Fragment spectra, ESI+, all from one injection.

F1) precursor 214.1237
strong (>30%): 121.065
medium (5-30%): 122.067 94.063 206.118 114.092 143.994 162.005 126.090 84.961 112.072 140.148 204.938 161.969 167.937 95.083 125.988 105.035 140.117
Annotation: Ranked ion formulas (unconfirmed): C14H16NO+ 0.11. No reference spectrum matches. Elutes at 1.0 min.

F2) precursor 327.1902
strong (>30%): 210.112 [C11H16NO3+ (C5H11NO2 lost)]
medium (5-30%): 307.166 309.176 211.115 308.163 194.116 325.167 110.063
weak (<5%): 327.186 239.112 203.030 116.071 317.738 210.041 138.087 228.023 79.050 188.962 304.974 84.035 147.079 289.155
Annotation: Ion formula probably C16H27N2O5+. A better scan would help confirm this. Confidence 0.70. Elutes at 2.0 min.

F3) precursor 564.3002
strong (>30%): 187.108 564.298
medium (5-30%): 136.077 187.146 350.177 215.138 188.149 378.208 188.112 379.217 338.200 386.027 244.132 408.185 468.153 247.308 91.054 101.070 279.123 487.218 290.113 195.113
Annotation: Fragments with one fitting formula: 101.070 C4H9N2O+, 91.054 C7H7+. Formula: undetermined. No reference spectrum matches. Elutes at 2.3 min.

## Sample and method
Species: Homo sapiens
Acquired on: impact
Sample: time: day 6; extract: ethanol-water (9:1); method: C18 reverse phase, ESI positive, Maxis Impact HD; material: feces; clinical group: healthy
Data set: Malawi Legume Study
MassIVE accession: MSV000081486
